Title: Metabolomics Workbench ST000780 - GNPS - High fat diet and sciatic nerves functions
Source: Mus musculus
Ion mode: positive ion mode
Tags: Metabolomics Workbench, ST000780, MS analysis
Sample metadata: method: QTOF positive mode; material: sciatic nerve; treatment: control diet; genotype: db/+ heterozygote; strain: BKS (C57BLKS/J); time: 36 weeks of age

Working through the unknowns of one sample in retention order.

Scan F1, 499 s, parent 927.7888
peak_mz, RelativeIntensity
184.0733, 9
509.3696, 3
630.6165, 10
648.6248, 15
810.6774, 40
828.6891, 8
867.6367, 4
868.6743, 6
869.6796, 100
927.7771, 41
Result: Best ion formula, uncertain: C54H107N2O9+.

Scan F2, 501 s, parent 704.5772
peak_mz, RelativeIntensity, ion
184.0734, 1, 
261.2216, 2, C18H29O+
263.2365, 2, C18H31O+
405.2985, 10, C25H41O4+
407.3155, 38, C25H43O4+
409.3311, 13, C25H45O4+
550.6256, 2, 
599.4990, 36, 
687.5524, 15, C43H75O6+ loss of NH3
704.5786, 100, precursor
Result: Ion C43H78NO6+, likely [M+NH4]+ of C43H74O6; structure open. Class: Glycerolipids.

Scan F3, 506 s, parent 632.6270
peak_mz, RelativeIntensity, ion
252.2682, 5, C17H34N+
264.2689, 52, C18H34N+
282.2798, 8, C18H36NO+
368.3890, 2, 
602.6164, 3, 
614.6218, 11, C42H80NO+ loss of H2O
632.6299, 100, precursor
Result: Tentatively the lipid Cer 42:1;O2 (C42H83NO3, [M+H-H2O]+).

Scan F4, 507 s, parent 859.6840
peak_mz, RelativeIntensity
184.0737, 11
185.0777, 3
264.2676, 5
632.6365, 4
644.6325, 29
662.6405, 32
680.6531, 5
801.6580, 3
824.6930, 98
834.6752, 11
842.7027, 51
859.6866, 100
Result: Best ion formula, uncertain: C48H96N2O8P+. This ion alone may not settle the call.

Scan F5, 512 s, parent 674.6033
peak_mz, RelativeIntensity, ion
217.1933, 3, 
297.2578, 6, C22H33+
315.2662, 16, 
389.3028, 44, C25H41O3+
390.3104, 4, 
391.3206, 7, C25H43O3+
639.5662, 33, 
657.5785, 100, C43H77O4+ loss of NH3
Result: Best ion formula, uncertain: C43H80NO4+.

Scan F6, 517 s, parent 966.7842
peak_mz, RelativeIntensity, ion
184.0763, 2, 
280.2645, 16, C18H34NO+
282.2787, 62, C18H36NO+
308.2940, 41, C20H38NO+
310.3105, 3, C20H40NO+
561.5217, 21, C37H69O3+
587.5365, 35, C39H71O3+
589.5608, 10, 
700.5306, 10, C39H75NO7P+
726.5238, 3, 
772.6030, 2, 
772.6254, 3, C44H87NO7P+
870.6821, 8, C54H95O6P+•
966.7831, 100, precursor
Result: Best ion formula, uncertain: C57H109NO8P+. This scan alone may not settle the call.

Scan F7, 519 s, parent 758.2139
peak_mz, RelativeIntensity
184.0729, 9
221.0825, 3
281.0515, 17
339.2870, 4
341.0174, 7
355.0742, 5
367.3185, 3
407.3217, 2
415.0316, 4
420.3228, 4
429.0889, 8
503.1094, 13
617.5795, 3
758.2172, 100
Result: Likely siloxane background ion.

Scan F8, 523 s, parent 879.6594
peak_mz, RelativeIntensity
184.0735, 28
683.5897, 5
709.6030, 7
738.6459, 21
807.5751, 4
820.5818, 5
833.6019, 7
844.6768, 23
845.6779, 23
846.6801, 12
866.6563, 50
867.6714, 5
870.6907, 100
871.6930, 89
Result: Mass differences fit H2S to 845.6779, C2H8NO4P to 738.6459.

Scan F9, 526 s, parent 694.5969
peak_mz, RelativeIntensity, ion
395.3132, 25, C24H43O4+
397.3315, 18, C24H45O4+
407.3183, 3, C25H43O4+
409.3318, 10, C25H45O4+
421.3299, 21, C26H45O4+
423.3462, 12, C26H47O4+
575.4998, 33, 
579.5336, 7, C37H71O4+
589.5174, 12, C38H69O4+
603.5296, 4, 
659.5839, 5, C42H77NO4+•
676.6530, 3, 
677.5832, 4, 
694.5948, 100, precursor
Result: Ion formula C42H80NO6+; adduct and structure open. Class: Glycerolipids.

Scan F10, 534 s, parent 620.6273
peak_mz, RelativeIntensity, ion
254.2831, 2, C17H36N+
266.2831, 27, C18H36N+
284.2947, 4, C18H38NO+
354.3723, 9, C23H48NO+
602.6177, 38, 
620.6305, 100, precursor
Result: Ion formula C41H82NO2+; adduct and structure open. Class: Sphingolipids.
Structure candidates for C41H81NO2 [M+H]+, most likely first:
CCCCCCCCCCCCCC=CC(O)C(C)NC(=O)CCCCCCCCCCCCCCCCCCCCCC (in silico) (0.21)
none of these (0.79)

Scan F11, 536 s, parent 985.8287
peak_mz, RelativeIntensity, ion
184.0734, 5, C5H15NO4P+
282.2789, 73, C18H36NO+
307.2966, 4, 
310.3099, 16, C20H40NO+
561.5257, 6, 
589.5553, 44, 
700.5244, 16, C39H75NO7P+
791.6084, 4, 
870.6948, 20, C50H97NO8P+
968.7975, 100, 
Result: Best ion formula, uncertain: C57H114N2O8P+. This ion alone may not settle the call.

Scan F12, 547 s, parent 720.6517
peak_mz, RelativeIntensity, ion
184.0717, 6, 
337.2745, 19, C21H37O3+
339.2885, 13, C21H39O3+
341.3034, 12, C21H41O3+
345.3101, 5, 
419.3521, 16, C27H47O3+
421.3690, 17, C27H49O3+
423.3811, 25, C27H51O3+
579.5334, 4, 
605.5496, 36, C39H73O4+
685.6107, 100, C45H81O4+ loss of H2O + NH3
703.6210, 26, C45H83O5+ loss of NH3
720.6467, 75, precursor
Result: Best ion formula, uncertain: C45H86NO5+.

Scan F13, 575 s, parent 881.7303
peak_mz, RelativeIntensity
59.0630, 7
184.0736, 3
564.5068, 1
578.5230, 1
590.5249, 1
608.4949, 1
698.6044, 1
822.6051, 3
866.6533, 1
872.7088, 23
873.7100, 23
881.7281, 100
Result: Best ion formula, uncertain: C55H97N2O6+. This ion alone may not settle the call.

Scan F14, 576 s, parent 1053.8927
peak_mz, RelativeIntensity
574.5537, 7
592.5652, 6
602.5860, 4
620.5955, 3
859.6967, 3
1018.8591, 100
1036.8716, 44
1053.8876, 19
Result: Mass differences fit NH3 to 1036.8716, H2O + NH3 to 1018.8591.

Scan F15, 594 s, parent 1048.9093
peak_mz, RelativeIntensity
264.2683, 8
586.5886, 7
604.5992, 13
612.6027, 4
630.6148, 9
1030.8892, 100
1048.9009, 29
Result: Best ion formula, uncertain: C64H122NO9+.

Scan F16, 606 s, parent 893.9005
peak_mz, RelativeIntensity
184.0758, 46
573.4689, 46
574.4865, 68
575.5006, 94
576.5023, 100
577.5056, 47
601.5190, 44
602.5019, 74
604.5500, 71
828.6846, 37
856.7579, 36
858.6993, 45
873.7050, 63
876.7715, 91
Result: Unassigned.

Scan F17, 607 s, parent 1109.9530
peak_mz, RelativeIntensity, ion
630.6154, 11, C42H80NO2+
648.6251, 10, C42H82NO3+
1074.9235, 100, C66H124NO9+ loss of H2O + NH3
1092.9346, 46, C66H126NO10+ loss of NH3
Result: Ion C66H129N2O10+, likely [M+NH4]+ of C66H125NO10; structure open.
Structure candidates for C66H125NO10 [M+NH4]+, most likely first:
CCCCCCCCC=CCCCCCCCC(=O)OCCCCCCCCCCCCCCCCCCCCCCCCCCCC(=O)NC(COC1OC(CO)C(O)C(O)C1O)C(O)C=CCCCCCCCCC (0.14)
CCCCCCC=CCCCCCCCCCC(=O)OC1C(OCC(NC(=O)C(O)CCCCCCCCCCCCCCCCCCCCCC)C(O)C=CCCCCCCCCCCCCC)OC(CO)C(O)C1O (0.14)
CCCCCCCCC=CCCCCCCCC(=O)OCCCCCCCCCCCCCCCCCCCCCCCC(=O)NC(COC1OC(CO)C(O)C(O)C1O)C(O)C=CCCCCCCCCCCCCC (in silico) (0.07)
CCCCCCCCCCCCCC=CC(O)C(COC1OC(CO)C(O)C(O)C1O)NC(=O)CCCCCCCCCCCC=CCCCCCCCCCCCCCCOC(=O)CCCCCCCCCCCCC (0.04)
none of these (0.61)

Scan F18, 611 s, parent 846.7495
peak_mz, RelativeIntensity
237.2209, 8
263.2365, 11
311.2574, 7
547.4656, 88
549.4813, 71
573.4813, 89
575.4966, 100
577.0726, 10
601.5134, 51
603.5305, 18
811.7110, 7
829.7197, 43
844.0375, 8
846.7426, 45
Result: Ion formula C53H100NO6+; adduct and structure open. This scan alone may not settle the call. Some main peaks are unassigned, so the spectrum may be mixed.

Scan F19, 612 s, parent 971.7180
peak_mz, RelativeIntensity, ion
116.9650, 12, 
117.1037, 19, 
195.0365, 100, 
573.5168, 12, 
575.4879, 28, 
601.5211, 19, 
622.2968, 12, 
739.6611, 15, 
846.5416, 41, 
872.7042, 76, 
872.7504, 12, 
911.6895, 11, C56H96O7P+ loss of CH4N2O
911.7281, 29, 
954.6739, 36, 
Result: Best ion formula, uncertain: C57H100N2O8P+.

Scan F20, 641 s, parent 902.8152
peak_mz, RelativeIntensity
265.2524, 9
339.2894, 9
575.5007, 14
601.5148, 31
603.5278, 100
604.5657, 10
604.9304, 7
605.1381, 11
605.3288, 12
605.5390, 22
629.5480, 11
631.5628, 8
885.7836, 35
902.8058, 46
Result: Ion formula C57H108NO6+; adduct and structure open.

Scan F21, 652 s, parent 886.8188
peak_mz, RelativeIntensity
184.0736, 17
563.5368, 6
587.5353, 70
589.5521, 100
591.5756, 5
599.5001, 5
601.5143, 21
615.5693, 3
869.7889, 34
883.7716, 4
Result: Best ion formula, uncertain: C57H108NO5+.

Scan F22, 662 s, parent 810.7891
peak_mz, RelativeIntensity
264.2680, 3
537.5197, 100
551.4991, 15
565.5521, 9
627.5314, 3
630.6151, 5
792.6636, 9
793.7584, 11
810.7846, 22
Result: Ion formula C51H104NO5+; adduct and structure open. This scan alone may not settle the call.

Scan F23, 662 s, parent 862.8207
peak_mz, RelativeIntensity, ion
561.5209, 4, 
563.5362, 100, 
565.5521, 28, C37H73O3+
575.5005, 9, 
577.5154, 9, 
589.5527, 47, C39H73O3+
591.5681, 24, C39H75O3+
603.5317, 12, 
845.7915, 16, C55H105O5+ loss of NH3
862.8129, 37, precursor
Result: Ion formula C55H108NO5+; adduct and structure open. Class: Glycerolipids.

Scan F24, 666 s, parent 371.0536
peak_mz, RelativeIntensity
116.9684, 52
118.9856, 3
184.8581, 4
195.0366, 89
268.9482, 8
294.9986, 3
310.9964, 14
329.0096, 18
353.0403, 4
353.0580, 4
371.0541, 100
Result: Likely metal adduct ion.

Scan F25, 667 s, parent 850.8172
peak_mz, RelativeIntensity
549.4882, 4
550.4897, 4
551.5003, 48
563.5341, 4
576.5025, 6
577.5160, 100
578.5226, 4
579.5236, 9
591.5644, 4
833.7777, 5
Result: Best ion formula, uncertain: C54H108NO5+.

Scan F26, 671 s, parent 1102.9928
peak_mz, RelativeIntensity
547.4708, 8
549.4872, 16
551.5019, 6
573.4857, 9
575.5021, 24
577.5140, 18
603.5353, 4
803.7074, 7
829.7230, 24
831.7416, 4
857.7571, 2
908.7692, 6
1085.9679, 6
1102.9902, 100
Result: Best ion formula, uncertain: C69H132NO8+.

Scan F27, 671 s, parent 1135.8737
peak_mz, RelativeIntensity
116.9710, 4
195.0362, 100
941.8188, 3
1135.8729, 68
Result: Tentatively the lipid PE 64:11 (C69H116NO8P, [M+NH4]+).

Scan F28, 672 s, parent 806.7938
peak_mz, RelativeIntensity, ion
184.0721, 2, 
507.5126, 15, C34H67O2+
533.5293, 64, C36H69O2+
535.5425, 73, C36H71O2+
547.5453, 2, 
561.5588, 16, C38H73O2+
563.5693, 4, 
691.6404, 2, 
789.7734, 3, C52H101O4+ loss of NH3
806.7933, 100, precursor
Result: Best ion formula, uncertain: C52H104NO4+.

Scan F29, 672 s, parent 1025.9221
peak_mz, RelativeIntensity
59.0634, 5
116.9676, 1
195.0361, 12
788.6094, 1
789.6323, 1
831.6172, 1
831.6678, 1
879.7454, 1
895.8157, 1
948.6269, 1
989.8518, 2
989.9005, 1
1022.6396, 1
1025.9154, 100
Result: Best ion formula, uncertain: C65H121N2O6+. This ion alone may not settle the call.
